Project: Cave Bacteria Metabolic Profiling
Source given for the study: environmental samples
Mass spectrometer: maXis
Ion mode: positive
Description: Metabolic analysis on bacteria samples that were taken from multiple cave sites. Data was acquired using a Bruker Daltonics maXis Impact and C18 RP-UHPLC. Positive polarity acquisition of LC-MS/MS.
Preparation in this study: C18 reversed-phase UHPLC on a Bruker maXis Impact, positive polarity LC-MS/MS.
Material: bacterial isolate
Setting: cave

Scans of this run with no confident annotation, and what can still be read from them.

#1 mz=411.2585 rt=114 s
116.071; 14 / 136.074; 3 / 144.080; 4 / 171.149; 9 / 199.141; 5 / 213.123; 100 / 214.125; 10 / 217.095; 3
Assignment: [M+H]+ of C20H34N4O5; probably CC(C)C(N)C(=O)NC(C(=O)N1CCCC1C(=O)N1CCCC1C(=O)O)C(C)C or a near isomer. Class: Polypeptides. Estimated probability 0.75.
Candidates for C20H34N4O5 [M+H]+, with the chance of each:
CC(C)C(N)C(=O)NC(C(=O)N1CCCC1C(=O)N1CCCC1C(=O)O)C(C)C, p=75%
not listed, p=25%
Annotated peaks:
116.071 C5H10NO2+
144.080 C10H10N+
171.149 C9H19N2O+
213.123 C10H17N2O3+ (loss of C10H18N2O2)

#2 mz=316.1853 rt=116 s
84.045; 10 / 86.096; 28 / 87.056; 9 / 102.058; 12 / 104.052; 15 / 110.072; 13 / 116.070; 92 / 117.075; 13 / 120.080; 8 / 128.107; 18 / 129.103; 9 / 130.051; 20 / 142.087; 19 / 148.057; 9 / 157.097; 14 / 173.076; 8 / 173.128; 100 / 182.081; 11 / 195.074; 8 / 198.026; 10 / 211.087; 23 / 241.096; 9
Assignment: Likely formula C14H25N3O5 ([M+H]+, ion C14H26N3O5+). Class: Carboxylic acids and derivatives. Estimated probability 0.78.
Candidates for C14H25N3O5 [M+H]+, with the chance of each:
Thr-Val-Pro, CC(C)C(NC(=O)C(N)C(C)O)C(=O)N1CCCC1C(=O)O, p=19%
Ser-Ile-Pro, CCC(C)C(NC(=O)C(N)CO)C(=O)N1CCCC1C(=O)O, p=14%
Ile-Ser-Pro, CCC(C)C(N)C(=O)NC(CO)C(=O)N1CCCC1C(=O)O, p=8%
Ser-Leu-Pro, CC(C)CC(NC(=O)C(N)CO)C(=O)N1CCCC1C(=O)O, p=7%
Leu-Ser-Pro, CC(C)CC(N)C(=O)NC(CO)C(=O)N1CCCC1C(=O)O, p=5%
not listed, p=47%
Annotated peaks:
84.045 C4H6NO+
86.096 C5H12N+
87.056 C3H7N2O+
110.072 C5H8N3+
116.070 C5H10NO2+
120.080 C8H10N+ (loss of C6H16N2O5)
128.107 C7H14NO+ (loss of C7H12N2O4)
129.103 C6H13N2O+ (loss of C8H13NO4)
130.051 C5H8NO3+ (loss of C9H18N2O2)
142.087 C7H12NO2+ (loss of C7H14N2O3)
157.097 C7H13N2O2+ (loss of C7H13NO3)
173.128 C8H17N2O2+ (loss of C6H9NO3)
182.081 C9H12NO3+ (loss of C5H14N2O2)

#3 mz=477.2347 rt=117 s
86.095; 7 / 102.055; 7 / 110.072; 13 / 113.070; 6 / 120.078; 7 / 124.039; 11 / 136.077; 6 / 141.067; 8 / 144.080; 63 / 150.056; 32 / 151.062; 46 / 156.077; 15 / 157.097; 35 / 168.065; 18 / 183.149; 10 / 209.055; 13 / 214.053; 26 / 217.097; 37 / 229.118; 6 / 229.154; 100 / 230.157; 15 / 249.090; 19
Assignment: Likely formula C20H36N4O7S ([M+H]+, ion C20H37N4O7S+). Class: Polypeptides. A better scan would help confirm this. Estimated probability 0.85.
Candidates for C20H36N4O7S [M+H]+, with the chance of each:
CCC(C)C(NC(=O)C1CCCN1C(=O)C(CCS(C)=O)NC(=O)C(N)C(C)O)C(=O)O (in silico), p=7%
CC(C)CC(NC(=O)C1CCCN1C(=O)C(CCS(C)=O)NC(=O)C(N)C(C)O)C(=O)O (in silico), p=3%
not listed, p=90%
Annotated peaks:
86.095 C5H12N+
102.055 C4H8NO2+
110.072 C5H8N3+
113.070 C5H9N2O+
124.039 C6H6NO2+
136.077 C8H10NO+
141.067 C6H9N2O2+
144.080 C10H10N+
150.056 C8H8NO2+
151.062 C6H7N4O+
156.077 C6H10N3O2+
157.097 C7H13N2O2+
168.065 C8H10NO3+
183.149 C10H19N2O+
209.055 C9H9N2O4+
214.053 C9H12NO3S+
217.097 C12H13N2O2+
229.118 C10H17N2O4+
229.154 C11H21N2O3+

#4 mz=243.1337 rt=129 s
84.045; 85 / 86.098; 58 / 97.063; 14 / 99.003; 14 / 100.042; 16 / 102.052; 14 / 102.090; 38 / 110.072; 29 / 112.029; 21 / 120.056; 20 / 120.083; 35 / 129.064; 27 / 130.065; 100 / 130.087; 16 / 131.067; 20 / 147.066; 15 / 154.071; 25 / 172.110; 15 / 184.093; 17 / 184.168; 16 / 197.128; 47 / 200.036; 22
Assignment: Ion formula probably C11H19N2O4+. Class: Carboxylic acids and derivatives. Estimated probability 0.58.
Annotated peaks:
84.045 C4H6NO+ (loss of C7H13NO3)
86.098 C5H12N+ (loss of C6H7NO4)
97.063 C6H9O+ (loss of C5H10N2O3)
102.090 C5H12NO+ (loss of C6H7NO3)
130.065 C9H8N+ (loss of C2H11NO4)
130.087 C6H12NO2+ (loss of C5H7NO2)
147.066 C6H11O4+ (loss of C5H8N2)
197.128 C10H17N2O2+ (loss of CH2O2)

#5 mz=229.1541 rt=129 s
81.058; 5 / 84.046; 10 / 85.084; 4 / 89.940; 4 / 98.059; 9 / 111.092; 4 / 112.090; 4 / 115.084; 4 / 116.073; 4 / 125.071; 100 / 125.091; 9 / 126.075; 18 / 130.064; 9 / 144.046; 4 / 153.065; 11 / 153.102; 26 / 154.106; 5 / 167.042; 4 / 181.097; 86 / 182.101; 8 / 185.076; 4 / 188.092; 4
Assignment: Ion formula probably C11H21N2O3+. Estimated probability 0.78.
Annotated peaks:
84.046 C4H6NO+ (loss of C7H15NO2)
98.059 C5H8NO+ (loss of C6H13NO2)
125.071 C6H9N2O+ (loss of C5H12O2)
130.064 C9H8N+ (loss of C2H13NO3)
153.102 C8H13N2O+ (loss of C3H8O2)
181.097 C9H13N2O2+ (loss of C2H8O)

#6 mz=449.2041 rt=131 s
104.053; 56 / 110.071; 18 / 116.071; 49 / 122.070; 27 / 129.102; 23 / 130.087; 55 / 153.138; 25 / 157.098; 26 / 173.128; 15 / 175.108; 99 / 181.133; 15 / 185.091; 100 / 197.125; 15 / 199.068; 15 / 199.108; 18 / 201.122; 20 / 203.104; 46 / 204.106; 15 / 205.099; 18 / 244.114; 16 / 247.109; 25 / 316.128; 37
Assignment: [M+H]+ of C18H32N4O7S; a weak lead is CSCCC(NC(=O)C(NC(=O)C(N)C(C)O)C(C)O)C(=O)N1CCCC1C(=O)O or something close to it. Class: Carboxylic acids and derivatives. Estimated probability 0.55.
Candidates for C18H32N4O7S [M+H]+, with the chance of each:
CSCCC(NC(=O)C(NC(=O)C(N)C(C)O)C(C)O)C(=O)N1CCCC1C(=O)O, p=55%
not listed, p=45%
Annotated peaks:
104.053 C4H10NS+
110.071 C5H8N3+
116.071 C5H10NO2+
122.070 C6H8N3+
129.102 C6H13N2O+
130.087 C6H12NO2+
153.138 C9H17N2+
157.098 C7H13N2O2+
173.128 C8H17N2O2+
175.108 C7H15N2O3+
181.133 C10H17N2O+
185.091 C8H13N2O3+
197.125 C5H17N4O4+
199.108 C9H15N2O3+
201.122 C9H17N2O3+
203.104 C8H15N2O4+
247.109 C10H19N2O3S+
316.128 C16H18N3O4+ (loss of C2H15NO3S)

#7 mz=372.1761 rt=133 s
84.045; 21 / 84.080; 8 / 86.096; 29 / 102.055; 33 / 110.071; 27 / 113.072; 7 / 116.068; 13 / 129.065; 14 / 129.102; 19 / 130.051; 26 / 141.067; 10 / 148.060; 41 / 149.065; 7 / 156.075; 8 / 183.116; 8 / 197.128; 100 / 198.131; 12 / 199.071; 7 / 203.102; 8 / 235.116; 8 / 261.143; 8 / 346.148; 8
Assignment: The ion is C16H26N3O7+. A better scan would help confirm this. Estimated probability 0.92.
Candidates, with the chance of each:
Glu-Leu-Glu, CC(C)CC(NC(=O)C(N)CCC(=O)O)C(=O)NC(CCC(=O)O)C(=O)O as [M+H-H2O]+, p=9%
CC(C)CC(NC(=O)C1CCC(=O)N1)C(=O)NC(CCC(=O)O)C(=O)O as [M+H]+ (in silico), p=3%
not listed, p=88%
Annotated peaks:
84.045 C4H6NO+
84.080 C5H10N+
86.096 C5H12N+
102.055 C4H8NO2+
110.071 C5H8N3+
113.072 C5H9N2O+
129.065 C5H9N2O2+
129.102 C6H13N2O+
130.051 C5H8NO3+
141.067 C6H9N2O2+
148.060 C5H10NO4+
183.116 C14H15+ (loss of C2H11N3O7)
197.128 C10H17N2O2+ (loss of C6H9NO5)
199.071 C8H11N2O4+ (loss of C8H15NO3)
203.102 C8H15N2O4+ (loss of C8H11NO3)
235.116 C10H19O6+ (loss of C6H7N3O)
261.143 C11H21N2O5+ (loss of C5H5NO2)

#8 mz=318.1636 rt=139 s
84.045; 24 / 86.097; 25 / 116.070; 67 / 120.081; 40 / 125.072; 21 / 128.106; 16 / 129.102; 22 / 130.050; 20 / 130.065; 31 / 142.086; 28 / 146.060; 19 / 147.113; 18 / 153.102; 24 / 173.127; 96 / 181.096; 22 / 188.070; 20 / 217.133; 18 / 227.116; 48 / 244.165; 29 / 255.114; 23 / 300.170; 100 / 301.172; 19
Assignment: Likely formula C13H23N3O6 ([M+H]+, ion C13H24N3O6+). A better scan would help confirm this. Estimated probability 0.73.
Annotated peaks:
84.045 C4H6NO+
86.097 C5H12N+
116.070 C5H10NO2+
120.081 C8H10N+ (loss of C5H14N2O6)
125.072 C6H9N2O+ (loss of C7H15NO5)
128.106 C7H14NO+ (loss of C6H10N2O5)
129.102 C6H13N2O+ (loss of C7H11NO5)
130.050 C5H8NO3+ (loss of C8H16N2O3)
130.065 C9H8N+ (loss of C4H16N2O6)
142.086 C7H12NO2+ (loss of C6H12N2O4)
146.060 C9H8NO+ (loss of C4H16N2O5)
147.113 C6H15N2O2+ (loss of C7H9NO4)
153.102 C8H13N2O+ (loss of C5H11NO5)
173.127 C8H17N2O2+ (loss of C5H7NO4)
181.096 C9H13N2O2+ (loss of C4H11NO4)
188.070 C11H10NO2+ (loss of C2H14N2O4)
244.165 C11H22N3O3+ (loss of C2H2O3)

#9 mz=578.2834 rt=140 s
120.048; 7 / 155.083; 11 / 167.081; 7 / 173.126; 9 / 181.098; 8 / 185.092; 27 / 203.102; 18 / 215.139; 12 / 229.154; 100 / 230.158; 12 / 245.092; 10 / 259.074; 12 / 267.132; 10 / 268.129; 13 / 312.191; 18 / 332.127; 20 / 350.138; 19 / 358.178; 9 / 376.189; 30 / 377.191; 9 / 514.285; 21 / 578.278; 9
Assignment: Likely formula C24H43N5O9S ([M+H]+, ion C24H44N5O9S+). Estimated probability 0.85.
Annotated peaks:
120.048 C4H10NOS+
155.083 C7H11N2O2+
167.081 C8H11N2O2+
181.098 C9H13N2O2+
185.092 C8H13N2O3+
203.102 C8H15N2O4+
215.139 C10H19N2O3+
229.154 C11H21N2O3+
268.129 C12H18N3O4+

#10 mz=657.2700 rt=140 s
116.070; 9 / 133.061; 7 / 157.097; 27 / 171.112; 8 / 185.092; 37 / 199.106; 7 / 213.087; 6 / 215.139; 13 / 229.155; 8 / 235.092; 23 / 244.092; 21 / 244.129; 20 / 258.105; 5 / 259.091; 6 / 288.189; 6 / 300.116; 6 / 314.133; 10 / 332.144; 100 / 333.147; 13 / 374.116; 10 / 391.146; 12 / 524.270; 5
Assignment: Likely formula C27H40N6O13 ([M+H]+, ion C27H41N6O13+). A better scan would help confirm this. Estimated probability 0.78.
Candidates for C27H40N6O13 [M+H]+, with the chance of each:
CC(C)C(NC(=O)C(CC(=O)O)NC(=O)C1CCC(=O)N1)C(=O)N1CCCC1C(=O)NC(CO)C(=O)NC(CCC(=O)O)C(=O)O (in silico), p=16%
not listed, p=84%
Annotated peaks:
116.070 C5H10NO2+
133.061 C4H9N2O3+
157.097 C7H13N2O2+
171.112 C8H15N2O2+
185.092 C8H13N2O3+
215.139 C10H19N2O3+
229.155 C11H21N2O3+
244.092 C9H14N3O5+
244.129 C10H18N3O4+
288.189 C13H26N3O4+
524.270 C24H38N5O8+ (loss of C3H3NO5)

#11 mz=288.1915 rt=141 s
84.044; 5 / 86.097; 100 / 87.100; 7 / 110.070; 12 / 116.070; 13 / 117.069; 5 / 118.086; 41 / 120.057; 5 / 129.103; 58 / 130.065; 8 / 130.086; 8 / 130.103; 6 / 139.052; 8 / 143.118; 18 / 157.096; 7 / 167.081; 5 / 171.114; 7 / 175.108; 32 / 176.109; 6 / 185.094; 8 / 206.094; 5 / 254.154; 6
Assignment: Likely formula C13H25N3O4 ([M+H]+, ion C13H26N3O4+). Class: Polypeptides. Estimated probability 0.90.
Candidates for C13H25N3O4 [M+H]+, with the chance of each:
Ile-Gly-Val, CCC(C)C(N)C(=O)NCC(=O)NC(C(=O)O)C(C)C, p=13%
Leu-Gly-Val, CC(C)CC(N)C(=O)NCC(=O)NC(C(=O)O)C(C)C, p=11%
not listed, p=76%
Annotated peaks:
84.044 C4H6NO+
86.097 C5H12N+
110.070 C5H8N3+ (loss of C8H18O4)
116.070 C5H10NO2+ (loss of C8H16N2O2)
117.069 C9H9+ (loss of C4H17N3O4)
118.086 C5H12NO2+ (loss of C8H14N2O2)
129.103 C6H13N2O+ (loss of C7H13NO3)
130.065 C9H8N+ (loss of C4H18N2O4)
130.086 C6H12NO2+ (loss of C7H14N2O2)
143.118 C7H15N2O+ (loss of C6H11NO3)
157.096 C7H13N2O2+ (loss of C6H13NO2)
171.114 C8H15N2O2+ (loss of C5H11NO2)
175.108 C7H15N2O3+ (loss of C6H11NO)

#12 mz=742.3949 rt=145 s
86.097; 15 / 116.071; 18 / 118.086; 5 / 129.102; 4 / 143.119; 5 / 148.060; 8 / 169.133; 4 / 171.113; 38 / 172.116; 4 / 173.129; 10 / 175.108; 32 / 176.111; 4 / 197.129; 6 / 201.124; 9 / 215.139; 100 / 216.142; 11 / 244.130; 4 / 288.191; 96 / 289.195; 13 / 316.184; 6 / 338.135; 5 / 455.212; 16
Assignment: Small ions: 118.086 C5H12NO2+, 116.071 C5H10NO2+, 86.097 C5H12N+. Commonly read as 86.097 (leucine or isoleucine immonium), though other structures fit.

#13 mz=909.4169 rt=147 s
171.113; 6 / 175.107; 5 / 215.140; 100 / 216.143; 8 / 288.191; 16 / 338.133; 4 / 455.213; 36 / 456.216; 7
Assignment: Ion formula probably C40H61N8O16+. Estimated probability 0.80.
Candidates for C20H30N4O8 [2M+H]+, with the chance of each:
CC(C)C(NC(=O)C1CCCN1C(=O)C(CCC(=O)O)NC(=O)C1CCC(=O)N1)C(=O)O (in silico), p=16%
not listed, p=84%
Annotated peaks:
171.113 C8H15N2O2+
215.140 C10H19N2O3+

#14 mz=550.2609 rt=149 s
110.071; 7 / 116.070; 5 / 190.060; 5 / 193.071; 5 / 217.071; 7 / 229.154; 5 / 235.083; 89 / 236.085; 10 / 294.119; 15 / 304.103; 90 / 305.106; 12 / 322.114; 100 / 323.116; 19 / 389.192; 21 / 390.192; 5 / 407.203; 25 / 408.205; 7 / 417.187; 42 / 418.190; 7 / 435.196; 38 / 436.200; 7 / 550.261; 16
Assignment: Likely formula C24H35N7O8 ([M+H]+, ion C24H36N7O8+). A better scan would help confirm this. Estimated probability 0.75.
Annotated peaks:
110.071 C5H8N3+
116.070 C5H10NO2+
190.060 C9H8N3O2+
229.154 C11H21N2O3+
435.196 C19H27N6O6+ (loss of C5H9NO2)
550.261 C24H36N7O8+ (precursor)

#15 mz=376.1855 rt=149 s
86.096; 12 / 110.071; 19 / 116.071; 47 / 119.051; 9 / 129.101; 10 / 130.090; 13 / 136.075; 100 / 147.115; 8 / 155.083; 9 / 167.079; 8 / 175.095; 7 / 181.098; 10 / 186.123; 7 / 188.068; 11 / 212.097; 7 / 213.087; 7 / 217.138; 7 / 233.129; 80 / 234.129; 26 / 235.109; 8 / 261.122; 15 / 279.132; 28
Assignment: [M+H]+ of C19H25N3O5; a weak lead is Pro-Tyr-Pro, O=C(NC(Cc1ccc(O)cc1)C(=O)N1CCCC1C(=O)O)C1CCCN1 or something close to it. A better scan would help confirm this. Estimated probability 0.50.
Candidates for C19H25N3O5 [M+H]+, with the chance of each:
Pro-Tyr-Pro, O=C(NC(Cc1ccc(O)cc1)C(=O)N1CCCC1C(=O)O)C1CCCN1, p=23%
Tyr-Pro-Pro, NC(Cc1ccc(O)cc1)C(=O)N1CCCC1C(=O)N1CCCC1C(=O)O, p=3%
not listed, p=74%
Annotated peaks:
86.096 C5H12N+
110.071 C5H8N3+
116.071 C5H10NO2+
119.051 C8H7O+
129.101 C6H13N2O+
136.075 C8H10NO+
155.083 C7H11N2O2+
181.098 C9H13N2O2+ (loss of C10H13NO3)
186.123 C8H16N3O2+ (loss of C11H10O3)
213.087 C9H13N2O4+ (loss of C10H13NO)
233.129 C13H17N2O2+ (loss of C6H9NO3)
234.129 C17H16N+ (loss of C2H10N2O5)
261.122 C14H17N2O3+ (loss of C5H9NO2)
279.132 C14H19N2O4+ (loss of C5H7NO)

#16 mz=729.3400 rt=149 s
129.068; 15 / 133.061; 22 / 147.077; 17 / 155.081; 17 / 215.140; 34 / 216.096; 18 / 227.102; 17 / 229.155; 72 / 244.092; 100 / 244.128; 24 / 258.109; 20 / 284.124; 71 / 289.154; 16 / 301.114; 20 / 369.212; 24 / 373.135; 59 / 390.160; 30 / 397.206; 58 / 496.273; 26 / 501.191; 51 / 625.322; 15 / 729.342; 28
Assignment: Candidate ion formulas, none certain: C41H49N2O10+ (score 0.24, explains 96%).

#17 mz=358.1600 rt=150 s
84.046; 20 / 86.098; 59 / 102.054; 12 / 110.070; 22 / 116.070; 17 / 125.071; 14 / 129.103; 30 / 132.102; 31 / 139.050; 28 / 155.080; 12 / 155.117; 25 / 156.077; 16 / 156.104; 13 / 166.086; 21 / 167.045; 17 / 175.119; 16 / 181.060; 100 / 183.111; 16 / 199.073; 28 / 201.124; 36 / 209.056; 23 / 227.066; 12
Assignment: Ion formula probably C15H24N3O7+. Estimated probability 0.76.
Annotated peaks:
84.046 C4H6NO+
86.098 C5H12N+
102.054 C4H8NO2+
110.070 C5H8N3+
116.070 C5H10NO2+
125.071 C6H9N2O+
129.103 C6H13N2O+
132.102 C6H14NO2+
139.050 C6H7N2O2+
155.080 C7H11N2O2+
155.117 C8H15N2O+
156.077 C6H10N3O2+
166.086 C9H12NO2+ (loss of C6H12N2O5)
167.045 C7H7N2O3+ (loss of C8H17NO4)
181.060 C8H9N2O3+ (loss of C7H15NO4)
183.111 C9H15N2O2+ (loss of C6H9NO5)
199.073 C8H11N2O4+ (loss of C7H13NO3)
201.124 C9H17N2O3+ (loss of C6H7NO4)
209.056 C9H9N2O4+ (loss of C6H15NO3)
227.066 C9H11N2O5+ (loss of C6H13NO2)

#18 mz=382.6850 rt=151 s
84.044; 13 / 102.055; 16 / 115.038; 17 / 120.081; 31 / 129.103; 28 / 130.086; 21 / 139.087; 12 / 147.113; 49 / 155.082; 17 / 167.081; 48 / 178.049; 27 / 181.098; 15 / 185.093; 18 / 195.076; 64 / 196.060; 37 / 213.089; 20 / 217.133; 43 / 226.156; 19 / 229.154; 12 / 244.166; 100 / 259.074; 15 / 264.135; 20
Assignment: Small ions: 102.055 C4H8NO2+.

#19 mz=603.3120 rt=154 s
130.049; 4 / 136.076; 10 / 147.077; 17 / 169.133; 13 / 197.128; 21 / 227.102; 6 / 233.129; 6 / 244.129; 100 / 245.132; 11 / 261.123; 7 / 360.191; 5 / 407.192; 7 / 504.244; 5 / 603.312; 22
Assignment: [M+H]+ of C29H42N6O8; probably CC(C)C(N)C(=O)N1CCCC1C(=O)NC(Cc1ccc(O)cc1)C(=O)N1CCCC1C(=O)NC(CCC(N)=O)C(=O)O or a near isomer. Class: Polypeptides. Estimated probability 0.77.
Candidates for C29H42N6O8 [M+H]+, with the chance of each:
CC(C)C(N)C(=O)N1CCCC1C(=O)NC(Cc1ccc(O)cc1)C(=O)N1CCCC1C(=O)NC(CCC(N)=O)C(=O)O, p=77%
not listed, p=23%
Annotated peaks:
136.076 C8H10NO+
147.077 C5H11N2O3+
169.133 C9H17N2O+
197.128 C10H17N2O2+
233.129 C13H17N2O2+
244.129 C10H18N3O4+
261.123 C14H17N2O3+
504.244 C24H34N5O7+ (loss of C5H9NO)
603.312 C29H43N6O8+ (precursor)

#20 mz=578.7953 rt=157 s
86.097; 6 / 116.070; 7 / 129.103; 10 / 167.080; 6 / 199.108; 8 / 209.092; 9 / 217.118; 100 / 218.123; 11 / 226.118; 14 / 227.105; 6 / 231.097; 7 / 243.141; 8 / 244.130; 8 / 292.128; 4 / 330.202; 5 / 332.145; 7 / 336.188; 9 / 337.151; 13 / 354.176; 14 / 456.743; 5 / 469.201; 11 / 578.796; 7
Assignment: Small ions: 116.070 C5H10NO2+, 86.097 C5H12N+.

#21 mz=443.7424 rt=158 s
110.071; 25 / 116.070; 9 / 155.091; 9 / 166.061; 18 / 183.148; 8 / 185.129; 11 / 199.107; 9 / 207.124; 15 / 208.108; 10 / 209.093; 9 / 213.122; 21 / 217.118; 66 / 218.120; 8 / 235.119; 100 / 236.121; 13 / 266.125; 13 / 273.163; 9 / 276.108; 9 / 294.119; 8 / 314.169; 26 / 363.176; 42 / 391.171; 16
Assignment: Small ions: 116.070 C5H10NO2+.

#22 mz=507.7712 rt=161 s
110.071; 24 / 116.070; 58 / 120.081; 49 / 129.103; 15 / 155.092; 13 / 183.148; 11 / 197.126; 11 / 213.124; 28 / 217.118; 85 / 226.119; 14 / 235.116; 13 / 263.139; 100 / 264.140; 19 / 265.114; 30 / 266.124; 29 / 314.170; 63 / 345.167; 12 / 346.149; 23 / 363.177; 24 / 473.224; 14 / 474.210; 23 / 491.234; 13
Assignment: Small ions: 116.070 C5H10NO2+.
